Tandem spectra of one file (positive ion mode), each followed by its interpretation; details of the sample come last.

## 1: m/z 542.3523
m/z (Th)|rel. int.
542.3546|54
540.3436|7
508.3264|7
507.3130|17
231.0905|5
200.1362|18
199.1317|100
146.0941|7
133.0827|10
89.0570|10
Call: Ion formula probably C25H52NO11+. A better scan would help confirm this. Estimated probability 0.81. Elutes at 4.1 min.
Annotated peaks: m/z 199.1317 C11H19O3+ | m/z 507.3130 C25H47O10+ loss of H2O + NH3 | m/z 542.3546 C25H52NO11+ (precursor)

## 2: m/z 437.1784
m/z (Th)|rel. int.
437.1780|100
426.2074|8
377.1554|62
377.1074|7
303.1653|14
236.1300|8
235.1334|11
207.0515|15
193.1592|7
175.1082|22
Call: Ion formula probably C20H30NaO9+. Estimated probability 0.82. Elutes at 4.2 min.
Annotated peaks: m/z 175.1082 C10H16NaO+ | m/z 193.1592 C13H21O+ | m/z 235.1334 C14H19O3+ | m/z 377.1554 C18H26NaO7+ loss of C2H4O2 | m/z 437.1780 C20H30NaO9+ (precursor)

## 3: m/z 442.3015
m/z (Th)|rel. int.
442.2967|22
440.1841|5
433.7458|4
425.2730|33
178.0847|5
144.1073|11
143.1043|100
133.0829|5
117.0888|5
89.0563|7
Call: Ion formula probably C20H44NO9+. This ion alone may not settle the call. Much of the strong signal is not assigned to this ion. Elutes at 4.2 min.

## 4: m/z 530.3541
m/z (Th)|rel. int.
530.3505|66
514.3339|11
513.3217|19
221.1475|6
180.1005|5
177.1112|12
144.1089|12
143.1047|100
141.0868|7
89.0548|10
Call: Ion formula C24H52NO11+; adduct and structure open. A better scan would help confirm this. Much of the strong signal is not assigned to this ion. Elutes at 4.3 min.

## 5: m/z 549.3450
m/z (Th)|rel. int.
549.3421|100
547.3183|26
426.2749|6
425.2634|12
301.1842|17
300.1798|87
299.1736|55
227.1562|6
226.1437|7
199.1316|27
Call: Likely formula C32H44N4O4 ([M+H]+, ion C32H45N4O4+). A better scan would help confirm this. Estimated probability 0.79. Elutes at 4.1 min.
Annotated peaks: m/z 199.1316 C11H19O3+ | m/z 226.1437 C12H20NO3+ | m/z 299.1736 C18H23N2O2+ | m/z 300.1798 C13H24N4O4+• | m/z 426.2749 C25H36N3O3+ | m/z 549.3421 C32H45N4O4+ (precursor)

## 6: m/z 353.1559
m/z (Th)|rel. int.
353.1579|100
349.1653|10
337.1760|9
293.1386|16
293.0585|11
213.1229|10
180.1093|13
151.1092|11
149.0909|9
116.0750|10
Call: Ion formula C16H26NaO7+; adduct and structure open. A better scan would help confirm this. Elutes at 4.2 min.

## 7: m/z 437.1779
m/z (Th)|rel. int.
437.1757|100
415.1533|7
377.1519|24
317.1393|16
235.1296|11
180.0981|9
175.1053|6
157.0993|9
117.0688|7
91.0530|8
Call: Ion formula C20H30NaO9+; adduct and structure open. A better scan would help confirm this. Elutes at 4.2 min.

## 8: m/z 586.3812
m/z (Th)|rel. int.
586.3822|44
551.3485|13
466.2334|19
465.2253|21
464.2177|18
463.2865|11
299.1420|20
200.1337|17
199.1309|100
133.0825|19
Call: Ion formula probably C27H56NO12+. A better scan would help confirm this. Elutes at 4.1 min.

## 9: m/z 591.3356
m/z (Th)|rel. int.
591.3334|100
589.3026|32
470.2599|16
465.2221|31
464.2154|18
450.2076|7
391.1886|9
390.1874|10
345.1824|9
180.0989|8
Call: Ion formula probably C29H51O12+. A better scan would help confirm this. Elutes at 4.1 min.

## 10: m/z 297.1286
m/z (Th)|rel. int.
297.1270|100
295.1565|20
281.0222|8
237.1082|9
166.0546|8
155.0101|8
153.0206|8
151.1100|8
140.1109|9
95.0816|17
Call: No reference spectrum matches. No formula scored well. Mass differences fit C2H4O2 to 237.1082. Elutes at 4.3 min.

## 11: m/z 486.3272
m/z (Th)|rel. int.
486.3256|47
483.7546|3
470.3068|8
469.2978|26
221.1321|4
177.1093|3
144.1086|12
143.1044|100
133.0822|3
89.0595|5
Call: Ion formula probably C22H48NO10+. This ion alone may not settle the call. Much of the strong signal is not assigned to this ion. Elutes at 4.2 min.

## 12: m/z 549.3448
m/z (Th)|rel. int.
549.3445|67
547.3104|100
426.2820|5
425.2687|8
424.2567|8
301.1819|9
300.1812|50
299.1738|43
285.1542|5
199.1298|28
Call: Ion formula probably C32H45N4O4+. A better scan would help confirm this. Elutes at 4.1 min.

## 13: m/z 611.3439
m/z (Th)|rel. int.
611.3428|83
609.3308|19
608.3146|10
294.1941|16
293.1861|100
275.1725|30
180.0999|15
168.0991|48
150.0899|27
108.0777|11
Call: Likely formula C33H46N4O7 ([M+H]+, ion C33H47N4O7+). Class: Tetrapyrroles and derivatives. Estimated probability 0.79. Elutes at 4.2 min.
Annotated peaks: m/z 150.0899 C7H10N4+• | m/z 168.0991 C7H12N4O+• | m/z 293.1861 C16H25N2O3+ | m/z 294.1941 C19H24N3+ | m/z 611.3428 C33H47N4O7+ (precursor)

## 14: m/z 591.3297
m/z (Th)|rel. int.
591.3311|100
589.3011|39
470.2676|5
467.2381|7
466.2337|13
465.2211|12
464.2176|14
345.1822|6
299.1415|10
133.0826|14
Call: Ion formula probably C29H52O10P+. A better scan would help confirm this. Estimated probability 0.71. Elutes at 4.1 min.
Annotated peaks: m/z 345.1822 C17H30O5P+ | m/z 464.2176 C21H37O9P+• | m/z 465.2211 C21H38O9P+ | m/z 467.2381 C21H40O9P+ | m/z 470.2676 C28H38O6+• | m/z 591.3311 C29H52O10P+ (precursor)

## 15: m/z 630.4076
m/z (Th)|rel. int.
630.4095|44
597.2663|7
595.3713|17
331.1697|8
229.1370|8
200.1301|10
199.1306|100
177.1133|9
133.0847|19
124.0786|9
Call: Ion formula probably C29H60NO13+. A better scan would help confirm this. Much of the strong signal is not assigned to this ion. Elutes at 4.1 min.

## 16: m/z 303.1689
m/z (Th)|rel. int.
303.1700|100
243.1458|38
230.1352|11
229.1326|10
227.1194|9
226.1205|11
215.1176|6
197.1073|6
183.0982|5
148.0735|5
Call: Ion formula C17H23N2O3+; adduct and structure open. A better scan would help confirm this. Elutes at 4.3 min.

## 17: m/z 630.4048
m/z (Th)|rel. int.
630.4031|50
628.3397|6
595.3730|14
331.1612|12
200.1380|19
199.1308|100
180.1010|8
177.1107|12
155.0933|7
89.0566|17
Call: Ion formula probably C29H60NO13+. A better scan would help confirm this. Much of the strong signal is not assigned to this ion. Elutes at 4.1 min.

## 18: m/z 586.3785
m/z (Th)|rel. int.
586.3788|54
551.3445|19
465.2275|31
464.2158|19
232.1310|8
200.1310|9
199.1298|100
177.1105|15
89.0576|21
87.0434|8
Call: Ion formula probably C27H56NO12+. A better scan would help confirm this. Much of the strong signal is not assigned to this ion. Elutes at 4.1 min.

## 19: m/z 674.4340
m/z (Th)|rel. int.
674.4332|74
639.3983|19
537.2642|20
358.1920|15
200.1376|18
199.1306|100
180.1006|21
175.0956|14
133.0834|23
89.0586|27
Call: Ion formula probably C31H64NO14+. A better scan would help confirm this. Much of the strong signal is not assigned to this ion. Elutes at 4.2 min.

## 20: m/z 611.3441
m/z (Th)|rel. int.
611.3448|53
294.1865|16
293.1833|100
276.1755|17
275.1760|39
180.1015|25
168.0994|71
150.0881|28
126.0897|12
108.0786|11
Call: Likely formula C33H46N4O7 ([M+H]+, ion C33H47N4O7+). Class: Tetrapyrroles and derivatives. Estimated probability 0.81. Elutes at 4.2 min.
Annotated peaks: m/z 168.0994 C7H12N4O+• | m/z 180.1015 C10H14NO2+ | m/z 275.1760 C16H23N2O2+ | m/z 276.1755 C20H22N+ | m/z 611.3448 C33H47N4O7+ (precursor)

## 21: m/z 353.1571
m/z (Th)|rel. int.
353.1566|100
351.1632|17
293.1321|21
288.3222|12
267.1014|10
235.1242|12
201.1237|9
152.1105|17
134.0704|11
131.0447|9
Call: Ion formula probably C16H26NaO7+. Elutes at 4.2 min.

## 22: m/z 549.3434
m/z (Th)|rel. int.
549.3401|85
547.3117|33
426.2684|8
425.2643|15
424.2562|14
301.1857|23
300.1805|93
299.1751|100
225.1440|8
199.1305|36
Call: Likely formula C32H44N4O4 ([M+H]+, ion C32H45N4O4+). Class: Tetrapyrroles and derivatives. A better scan would help confirm this. Estimated probability 0.88. Elutes at 4.1 min.
Annotated peaks: m/z 299.1751 C18H23N2O2+ | m/z 300.1805 C13H24N4O4+• | m/z 424.2562 C25H34N3O3+ | m/z 425.2643 C25H35N3O3+• | m/z 549.3401 C32H45N4O4+ (precursor)

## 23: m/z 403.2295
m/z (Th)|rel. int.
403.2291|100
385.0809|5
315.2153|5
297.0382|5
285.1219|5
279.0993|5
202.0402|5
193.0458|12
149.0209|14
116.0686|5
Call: Ion formula probably C24H35O3S+. A better scan would help confirm this. Elutes at 4.1 min.

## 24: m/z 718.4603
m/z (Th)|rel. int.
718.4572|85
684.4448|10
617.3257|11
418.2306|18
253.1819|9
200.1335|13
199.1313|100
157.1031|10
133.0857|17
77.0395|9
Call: Ion formula probably C33H68NO15+. A better scan would help confirm this. Estimated probability 0.81. Elutes at 4.2 min.
Annotated peaks: m/z 199.1313 C11H19O3+ | m/z 718.4572 C33H68NO15+ (precursor)

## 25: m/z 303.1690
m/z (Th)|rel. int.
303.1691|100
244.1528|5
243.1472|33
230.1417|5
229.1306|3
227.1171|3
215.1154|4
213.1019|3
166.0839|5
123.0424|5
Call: Likely formula C17H22N2O3 ([M+H]+, ion C17H23N2O3+). A better scan would help confirm this. Estimated probability 0.86. Elutes at 4.3 min.
Annotated peaks: m/z 213.1019 C13H13N2O+ loss of C4H10O2 | m/z 227.1171 C14H15N2O+ loss of C3H8O2 | m/z 230.1417 C14H18N2O+• | m/z 243.1472 C15H19N2O+ loss of C2H4O2 | m/z 303.1691 C17H23N2O3+ (precursor)
Structure candidates for C17H22N2O3 [M+H]+, most likely first: CCC1=C(C)C(=O)NC1=Cc1[nH]c(C)c(CCC(=O)O)c1C (13%) | CCC1=C(CC)C(=Cc2[nH]cc(CCC(=O)O)c2C)NC1=O (7%) | CCC1=C(C)C(=Cc2[nH]cc(CCC(=O)OC)c2C)NC1=O (5%) | CCC1=C(C)C(=O)NC1=Cc1cc(C)c(CCCC(=O)O)[nH]1 (3%) | not listed (72%)

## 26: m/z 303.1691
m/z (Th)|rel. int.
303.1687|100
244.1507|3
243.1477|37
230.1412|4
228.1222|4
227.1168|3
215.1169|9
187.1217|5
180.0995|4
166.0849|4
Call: Likely formula C17H22N2O3 ([M+H]+, ion C17H23N2O3+). A better scan would help confirm this. Estimated probability 0.84. Elutes at 4.2 min.
Annotated peaks: m/z 166.0849 C9H12NO2+ | m/z 187.1217 C12H15N2+ | m/z 215.1169 C13H15N2O+ loss of C4H8O2 | m/z 227.1168 C14H15N2O+ loss of C3H8O2 | m/z 230.1412 C14H18N2O+• | m/z 243.1477 C15H19N2O+ loss of C2H4O2
Structure candidates for C17H22N2O3 [M+H]+, most likely first: CCC1=C(C)C(=O)NC1=Cc1[nH]c(C)c(CCC(=O)O)c1C (13%) | CCC1=C(CC)C(=Cc2[nH]cc(CCC(=O)O)c2C)NC1=O (7%) | CCC1=C(C)C(=Cc2[nH]cc(CCC(=O)OC)c2C)NC1=O (5%) | CCC1=C(C)C(=O)NC1=Cc1cc(C)c(CCCC(=O)O)[nH]1 (3%) | not listed (72%)

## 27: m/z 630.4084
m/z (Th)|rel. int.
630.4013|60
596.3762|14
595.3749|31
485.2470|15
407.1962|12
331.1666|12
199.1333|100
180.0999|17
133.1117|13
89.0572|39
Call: Ion formula probably C29H60NO13+. A better scan would help confirm this. Elutes at 4.2 min.

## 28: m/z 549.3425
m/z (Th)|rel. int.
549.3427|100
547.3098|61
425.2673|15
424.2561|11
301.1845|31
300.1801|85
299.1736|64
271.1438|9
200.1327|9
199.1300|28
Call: Likely formula C32H44N4O4 ([M+H]+, ion C32H45N4O4+). Class: Tetrapyrroles and derivatives. A better scan would help confirm this. Estimated probability 0.86. Elutes at 4.1 min.
Annotated peaks: m/z 271.1438 C16H19N2O2+ | m/z 299.1736 C18H23N2O2+ | m/z 300.1801 C13H24N4O4+• | m/z 424.2561 C25H34N3O3+ | m/z 425.2673 C27H37O4+ | m/z 549.3427 C32H45N4O4+ (precursor)

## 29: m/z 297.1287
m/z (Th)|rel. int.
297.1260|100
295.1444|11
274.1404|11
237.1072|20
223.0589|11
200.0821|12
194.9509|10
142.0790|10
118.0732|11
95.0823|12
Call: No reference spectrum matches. No formula scored well. Mass differences fit C2H4O2 to 237.1072. Elutes at 4.2 min.

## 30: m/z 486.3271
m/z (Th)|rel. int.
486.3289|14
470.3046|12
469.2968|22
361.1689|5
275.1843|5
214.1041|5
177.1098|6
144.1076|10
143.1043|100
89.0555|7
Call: Ion formula probably C22H48NO10+. This ion alone may not settle the call. Much of the strong signal is not assigned to this ion. Elutes at 4.2 min.

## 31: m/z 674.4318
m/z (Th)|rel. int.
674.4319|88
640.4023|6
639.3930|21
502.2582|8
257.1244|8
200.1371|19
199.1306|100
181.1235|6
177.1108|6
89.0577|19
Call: Ion formula probably C31H64NO14+. A better scan would help confirm this. Much of the strong signal is not assigned to this ion. Elutes at 4.2 min.

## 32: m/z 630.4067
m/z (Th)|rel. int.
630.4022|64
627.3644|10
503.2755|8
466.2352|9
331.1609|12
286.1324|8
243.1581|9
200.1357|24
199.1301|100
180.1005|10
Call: Ion formula probably C29H60NO13+. A better scan would help confirm this. Much of the strong signal is not assigned to this ion. Elutes at 4.1 min.

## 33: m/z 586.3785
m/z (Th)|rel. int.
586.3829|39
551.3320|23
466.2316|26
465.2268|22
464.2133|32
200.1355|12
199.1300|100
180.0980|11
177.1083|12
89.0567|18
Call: Ion formula probably C27H56NO12+. A better scan would help confirm this. Much of the strong signal is not assigned to this ion. Elutes at 4.1 min.

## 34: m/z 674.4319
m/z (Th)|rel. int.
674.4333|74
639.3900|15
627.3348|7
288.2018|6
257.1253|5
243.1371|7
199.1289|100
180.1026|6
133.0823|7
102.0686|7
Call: Ion formula probably C31H64NO14+. A better scan would help confirm this. Much of the strong signal is not assigned to this ion. Elutes at 4.2 min.

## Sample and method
Sample origin: Homo sapiens
Mass spectrometer: maXis
Study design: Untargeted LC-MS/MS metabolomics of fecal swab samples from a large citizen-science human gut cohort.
Run details: extract: 90% ethanol, resuspended in 50% methanol; clinical group: unhealthy (not otherwise specified); material: feces
Title: AmericanGut3K dataset
